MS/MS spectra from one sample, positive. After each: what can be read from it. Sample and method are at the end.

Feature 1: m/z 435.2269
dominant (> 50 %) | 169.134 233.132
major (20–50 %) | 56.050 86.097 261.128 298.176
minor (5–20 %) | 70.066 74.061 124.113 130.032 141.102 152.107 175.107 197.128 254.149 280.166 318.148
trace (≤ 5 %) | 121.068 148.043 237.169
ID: Likely formula C18H34N4O6S ([M+H]+, ion C18H35N4O6S+). RT 1.0 min.
Annotated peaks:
  56.050 = C3H6N+
  70.066 = C4H8N+
  74.061 = C3H8NO+
  86.097 = C5H12N+
  121.068 = C5H13OS+
  124.113 = C8H14N+
  130.032 = C5H8NOS+
  141.102 = C7H13N2O+
  148.043 = C5H10NO2S+
  152.107 = C9H14NO+
  169.134 = C9H17N2O+
  197.128 = C10H17N2O2+
  233.132 = C10H21N2O2S+
  254.149 = C12H20N3O3+
  280.166 = C14H22N3O3+
  298.176 = C14H24N3O4+
  318.148 = C13H24N3O4S+

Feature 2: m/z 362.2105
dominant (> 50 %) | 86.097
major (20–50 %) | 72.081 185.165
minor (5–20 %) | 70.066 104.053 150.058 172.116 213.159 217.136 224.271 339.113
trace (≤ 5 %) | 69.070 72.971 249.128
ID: Likely formula C16H31N3O4S ([M+H]+, ion C16H32N3O4S+). Class: Polypeptides. RT 1.1 min.
Annotated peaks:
  69.070 = C5H9+
  70.066 = C4H8N+
  72.081 = C4H10N+
  86.097 = C5H12N+
  104.053 = C4H10NS+
  150.058 = C5H12NO2S+
  172.116 = C9H18NS+
  185.165 = C10H21N2O+
  249.128 = C10H21N2O3S+
Ranked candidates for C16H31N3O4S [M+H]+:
  Ile-Val-Met, CCC(C)C(N)C(=O)NC(C(=O)NC(CCSC)C(=O)O)C(C)C 19%
  Leu-Val-Met, CSCCC(NC(=O)C(NC(=O)C(N)CC(C)C)C(C)C)C(=O)O 5%
  Val-Ile-Met, CCC(C)C(NC(=O)C(N)C(C)C)C(=O)NC(CCSC)C(=O)O 4%
  other 72%

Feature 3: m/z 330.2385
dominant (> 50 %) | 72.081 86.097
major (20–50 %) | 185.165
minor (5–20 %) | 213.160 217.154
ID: [M+H]+ of C16H31N3O4; a weak lead is Val-Val-Ile, CCC(C)C(NC(=O)C(NC(=O)C(N)C(C)C)C(C)C)C(=O)O or something close to it. RT 1.1 min.
Annotated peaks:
  72.081 = C4H10N+
  86.097 = C5H12N+
  185.165 = C10H21N2O+
  213.160 = C11H21N2O2+
Ranked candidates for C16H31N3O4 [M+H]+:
  Val-Val-Ile, CCC(C)C(NC(=O)C(NC(=O)C(N)C(C)C)C(C)C)C(=O)O 21%
  Val-Ile-Val, CCC(C)C(NC(=O)C(N)C(C)C)C(=O)NC(C(=O)O)C(C)C 13%
  other 66%

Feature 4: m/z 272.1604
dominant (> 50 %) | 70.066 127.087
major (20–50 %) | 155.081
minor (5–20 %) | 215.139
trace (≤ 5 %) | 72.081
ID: [M+H]+ of C12H21N3O4; a weak lead is Gly-Pro-Val, CC(C)C(NC(=O)C1CCCN1C(=O)CN)C(=O)O or something close to it. Class: Polypeptides. RT 1.1 min.
Annotated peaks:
  70.066 = C4H8N+
  72.081 = C4H10N+
  127.087 = C6H11N2O+
  155.081 = C7H11N2O2+
  215.139 = C10H19N2O3+ (C2H3NO lost)
Ranked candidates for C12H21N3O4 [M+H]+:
  Gly-Pro-Val, CC(C)C(NC(=O)C1CCCN1C(=O)CN)C(=O)O 68%
  other 32%

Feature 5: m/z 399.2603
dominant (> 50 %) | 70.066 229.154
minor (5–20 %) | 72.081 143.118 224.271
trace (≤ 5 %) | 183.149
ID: [M+H]+ of C19H34N4O5; a weak lead is CCC(C)C(NC(=O)C1CCCN1C(=O)C(NC(=O)C(C)N)C(C)C)C(=O)O or something close to it. RT 1.2 min.
Annotated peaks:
  70.066 = C4H8N+
  72.081 = C4H10N+
  143.118 = C7H15N2O+
  183.149 = C10H19N2O+
  229.154 = C11H21N2O3+
Ranked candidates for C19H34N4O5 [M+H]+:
  CCC(C)C(NC(=O)C1CCCN1C(=O)C(NC(=O)C(C)N)C(C)C)C(=O)O 27%
  CC(C)CC(NC(=O)C1CCCN1C(=O)C(NC(=O)C(C)N)C(C)C)C(=O)O (in silico) 3%
  other 70%

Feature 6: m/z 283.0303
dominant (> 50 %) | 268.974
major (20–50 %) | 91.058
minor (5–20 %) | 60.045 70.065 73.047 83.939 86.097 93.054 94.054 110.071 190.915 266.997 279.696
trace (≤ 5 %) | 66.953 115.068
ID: Likely inorganic or metal-containing ion. RT 1.4 min.

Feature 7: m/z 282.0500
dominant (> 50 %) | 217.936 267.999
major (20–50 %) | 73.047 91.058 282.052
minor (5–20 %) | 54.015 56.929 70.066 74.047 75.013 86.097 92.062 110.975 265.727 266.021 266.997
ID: Fragments with one fitting formula: 70.066 C4H8N+. Often a marker: 70.066 (proline immonium); isomers are possible. RT 1.4 min.

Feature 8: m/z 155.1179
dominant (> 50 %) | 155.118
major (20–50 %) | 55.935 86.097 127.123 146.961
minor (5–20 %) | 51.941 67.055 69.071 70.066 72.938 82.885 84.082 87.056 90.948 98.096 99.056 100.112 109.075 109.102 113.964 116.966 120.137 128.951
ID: Tentative composition C8H15N2O+. RT 1.5 min.

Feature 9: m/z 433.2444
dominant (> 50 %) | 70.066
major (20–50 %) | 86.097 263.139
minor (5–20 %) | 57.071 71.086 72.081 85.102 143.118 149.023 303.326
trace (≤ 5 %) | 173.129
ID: [M+H]+ of C22H32N4O5; a weak lead is CC(N)C(=O)NC(C(=O)N1CCCC1C(=O)NC(Cc1ccccc1)C(=O)O)C(C)C or something close to it. Class: Polypeptides. RT 1.5 min.
Annotated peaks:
  57.071 = C4H9+
  70.066 = C4H8N+
  71.086 = C5H11+
  72.081 = C4H10N+
  85.102 = C6H13+
  86.097 = C5H12N+
  143.118 = C7H15N2O+
  149.023 = C8H5O3+
  173.129 = C8H17N2O2+
Ranked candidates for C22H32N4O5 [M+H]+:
  CC(N)C(=O)NC(C(=O)N1CCCC1C(=O)NC(Cc1ccccc1)C(=O)O)C(C)C 25%
  CCC(C)C(NC(=O)CN)C(=O)N1CCCC1C(=O)NC(Cc1ccccc1)C(=O)O (in silico) 4%
  other 71%

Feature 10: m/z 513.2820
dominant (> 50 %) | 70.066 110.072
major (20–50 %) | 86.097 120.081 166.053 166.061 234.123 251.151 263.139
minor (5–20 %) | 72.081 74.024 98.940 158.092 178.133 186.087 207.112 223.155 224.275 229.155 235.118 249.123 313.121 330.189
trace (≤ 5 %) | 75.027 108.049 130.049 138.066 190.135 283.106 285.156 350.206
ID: Likely formula C26H36N6O5 ([M+H]+, ion C26H37N6O5+). Class: Polypeptides. This scan alone may not settle the call. RT 1.6 min.
Annotated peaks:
  70.066 = C4H8N+
  72.081 = C4H10N+
  74.024 = C2H4NO2+
  86.097 = C5H12N+
  110.072 = C5H8N3+
  120.081 = C8H10N+
  138.066 = C6H8N3O+
  158.092 = C6H12N3O2+
  166.053 = C11H6N2+•
  166.061 = C7H8N3O2+
  178.133 = C10H16N3+
  186.087 = C7H12N3O3+
  229.155 = C11H21N2O3+
  234.123 = C12H16N3O2+
  249.123 = C13H17N2O3+
  251.151 = C12H19N4O2+
  263.139 = C14H19N2O3+
  285.156 = C12H21N4O4+
Ranked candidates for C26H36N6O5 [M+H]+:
  Angiotensin I/II (5-8), CCC(C)C(N)C(=O)NC(Cc1cnc[nH]1)C(=O)N1CCCC1C(=O)NC(Cc1ccccc1)C(=O)O 48%
  CC(C)CC(N)C(=O)NC(Cc1cnc[nH]1)C(=O)N1CCCC1C(=O)NC(Cc1ccccc1)C(=O)O (in silico) 5%
  other 47%

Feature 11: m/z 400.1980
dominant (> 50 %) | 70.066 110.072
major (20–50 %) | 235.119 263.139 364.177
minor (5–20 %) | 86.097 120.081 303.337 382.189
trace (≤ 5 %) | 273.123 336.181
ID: [M+H]+ of C20H25N5O4; probably NC(Cc1cnc[nH]1)C(=O)N1CCCC1C(=O)NC(Cc1ccccc1)C(=O)O or a near isomer. Class: Polypeptides. RT 1.6 min.
Annotated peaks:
  70.066 = C4H8N+
  86.097 = C5H12N+
  110.072 = C5H8N3+
  120.081 = C8H10N+
  235.119 = C11H15N4O2+
  263.139 = C14H19N2O3+
  364.177 = C20H22N5O2+ (2 H2O lost)
  382.189 = C20H24N5O3+ (H2O lost)
Ranked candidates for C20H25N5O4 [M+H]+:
  NC(Cc1cnc[nH]1)C(=O)N1CCCC1C(=O)NC(Cc1ccccc1)C(=O)O 76%
  other 24%

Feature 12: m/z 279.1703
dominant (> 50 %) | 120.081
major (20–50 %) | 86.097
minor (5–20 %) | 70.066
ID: [M+H]+ of C15H22N2O3; a weak lead is H-Phe-Leu-OH, CC(C)CC(NC(=O)C(N)Cc1ccccc1)C(=O)O or something close to it. Class: Carboxylic acids and derivatives. RT 1.6 min.
Annotated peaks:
  70.066 = C4H8N+
  86.097 = C5H12N+
  120.081 = C8H10N+

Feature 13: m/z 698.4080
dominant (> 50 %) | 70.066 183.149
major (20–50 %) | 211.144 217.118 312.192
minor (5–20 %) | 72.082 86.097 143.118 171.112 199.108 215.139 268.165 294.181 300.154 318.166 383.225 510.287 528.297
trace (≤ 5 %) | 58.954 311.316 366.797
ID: Likely formula C32H55N7O10 ([M+H]+, ion C32H56N7O10+). RT 1.6 min.
Annotated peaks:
  70.066 = C4H8N+
  72.082 = C4H10N+
  86.097 = C5H12N+
  143.118 = C7H15N2O+
  171.112 = C8H15N2O2+
  183.149 = C10H19N2O+
  199.108 = C9H15N2O3+
  211.144 = C11H19N2O2+
  215.139 = C10H19N2O3+
  217.118 = C9H17N2O4+
  268.165 = C13H22N3O3+
  294.181 = C15H24N3O3+
  312.192 = C15H26N3O4+
  318.166 = C13H24N3O6+
  383.225 = C13H31N6O7+

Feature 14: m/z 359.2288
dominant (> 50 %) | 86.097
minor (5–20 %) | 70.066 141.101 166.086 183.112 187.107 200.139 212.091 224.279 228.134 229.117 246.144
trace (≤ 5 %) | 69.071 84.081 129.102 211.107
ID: [M+H]+ of C16H30N4O5; a weak lead is Leu-Asn-Ile, CCC(C)C(NC(=O)C(CC(N)=O)NC(=O)C(N)CC(C)C)C(=O)O or something close to it. RT 1.7 min.
Annotated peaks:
  69.071 = C5H9+
  70.066 = C4H8N+
  84.081 = C5H10N+
  86.097 = C5H12N+
  129.102 = C6H13N2O+
  200.139 = C9H18N3O2+
  211.107 = C10H15N2O3+
  212.091 = C10H14NO4+
Ranked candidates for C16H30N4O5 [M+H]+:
  Leu-Asn-Ile, CCC(C)C(NC(=O)C(CC(N)=O)NC(=O)C(N)CC(C)C)C(=O)O 17%
  Ile-Asn-Ile, CCC(C)C(N)C(=O)NC(CC(N)=O)C(=O)NC(C(=O)O)C(C)CC 12%
  Ile-Asn-Leu, CCC(C)C(N)C(=O)NC(CC(N)=O)C(=O)NC(CC(C)C)C(=O)O 7%
  Leu-Asn-Leu, CC(C)CC(N)C(=O)NC(CC(N)=O)C(=O)NC(CC(C)C)C(=O)O 6%
  other 58%

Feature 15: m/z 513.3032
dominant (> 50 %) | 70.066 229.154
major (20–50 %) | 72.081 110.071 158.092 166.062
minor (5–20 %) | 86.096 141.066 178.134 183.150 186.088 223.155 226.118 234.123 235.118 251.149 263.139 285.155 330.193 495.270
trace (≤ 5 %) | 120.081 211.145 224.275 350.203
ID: Tentative composition C23H41N6O7+. This spectrum alone may not be enough to confirm it. RT 1.7 min.
Annotated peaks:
  70.066 = C4H8N+
  72.081 = C4H10N+
  86.096 = C5H12N+
  110.071 = C5H8N3+
  120.081 = C8H10N+
  141.066 = C6H9N2O2+
  158.092 = C6H12N3O2+
  166.062 = C7H8N3O2+
  178.134 = C10H16N3+
  183.150 = C10H19N2O+
  186.088 = C7H12N3O3+
  211.145 = C11H19N2O2+
  223.155 = C10H23O5+
  226.118 = C8H14N6O2+•
  229.154 = C11H21N2O3+
  234.123 = C12H16N3O2+
  235.118 = C10H19O6+
  251.149 = C11H23O6+
  263.139 = C14H19N2O3+
  285.155 = C12H21N4O4+
  330.193 = C16H28NO6+

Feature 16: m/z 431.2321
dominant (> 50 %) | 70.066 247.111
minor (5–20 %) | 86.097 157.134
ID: [M+H]+ of C19H34N4O5S; a weak lead is CSCCC(NC(=O)C1CCCN1C(=O)C(CC(C)C)NC(=O)C(C)N)C(=O)O or something close to it. Class: Polypeptides. RT 1.7 min.
Annotated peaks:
  70.066 = C4H8N+
  86.097 = C5H12N+
  157.134 = C8H17N2O+
  247.111 = C10H19N2O3S+
Ranked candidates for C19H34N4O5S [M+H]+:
  CCC(C)C(NC(=O)C(C)N)C(=O)N1CCCC1C(=O)NC(CCSC)C(=O)O 26%
  CSCCC(NC(=O)C1CCCN1C(=O)C(CC(C)C)NC(=O)C(C)N)C(=O)O 16%
  other 58%

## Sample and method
The study covers: Botrytis cinerea, Bacillus subtilis
Instrument: Q Exactive HF
Preparation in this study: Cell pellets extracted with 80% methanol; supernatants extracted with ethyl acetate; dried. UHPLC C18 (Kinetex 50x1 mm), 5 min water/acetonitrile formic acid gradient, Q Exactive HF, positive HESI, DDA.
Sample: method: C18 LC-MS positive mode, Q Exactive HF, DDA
Title: Botrytis-Bacillus - Interaction
Keywords: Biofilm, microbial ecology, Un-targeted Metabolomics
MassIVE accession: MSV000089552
